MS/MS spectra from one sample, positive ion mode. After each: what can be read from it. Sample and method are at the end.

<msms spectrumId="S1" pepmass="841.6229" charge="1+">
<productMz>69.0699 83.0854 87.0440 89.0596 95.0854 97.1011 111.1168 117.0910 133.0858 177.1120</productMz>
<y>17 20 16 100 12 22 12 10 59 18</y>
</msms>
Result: Tentative composition C44H89O14+. Eluted at 523 s.
Fragment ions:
  69.0699 C5H9+
  83.0854 C6H11+
  87.0440 C4H7O2+
  89.0596 C4H9O2+
  95.0854 C7H11+
  97.1011 C7H13+
  111.1168 C8H15+
  117.0910 C6H13O2+
  133.0858 C6H13O3+
  177.1120 C8H17O4+
Chance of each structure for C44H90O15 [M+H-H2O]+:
  CCCCCCCCCCCCCCCCOCCOCCOCCOCCOCCOCCOCCOCCOCCOCCOCCOCCOCCOCCO 30%
  other 70%

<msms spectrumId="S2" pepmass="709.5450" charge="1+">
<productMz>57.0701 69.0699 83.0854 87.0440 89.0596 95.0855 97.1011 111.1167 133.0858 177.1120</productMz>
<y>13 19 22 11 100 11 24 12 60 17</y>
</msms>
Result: Tentatively CCCCCCCCC=CCCCCCCCCOCCOCCOCCOCCOCCOCCOCCOCCOCCOCCO or a related isomer (C38H76O11, [M+H]+). Eluted at 527 s.
Fragment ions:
  57.0701 C4H9+
  69.0699 C5H9+
  83.0854 C6H11+
  87.0440 C4H7O2+
  95.0855 C7H11+
  97.1011 C7H13+
  111.1167 C8H15+
Chance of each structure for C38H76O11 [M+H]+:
  CCCCCCCCC=CCCCCCCCCOCCOCCOCCOCCOCCOCCOCCOCCOCCOCCO 33%
  other 67%

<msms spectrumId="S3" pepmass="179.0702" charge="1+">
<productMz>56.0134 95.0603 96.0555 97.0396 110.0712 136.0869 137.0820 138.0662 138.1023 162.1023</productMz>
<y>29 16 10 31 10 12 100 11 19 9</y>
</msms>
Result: Tentative composition C10H11O3+. The call may need more than this one scan. Much of the strong signal is not assigned to this ion. Eluted at 700 s.

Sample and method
Source given for the study: built environment
Acquired on: Q Exactive
This injection: method: C18 positive ESI Q Exactive Plus; extract: 50% ethanol; setting: office building; material: metal surface swab; surface location: MensRestroom_DoorHandle
Dataset: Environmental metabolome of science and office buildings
Tags: built environment
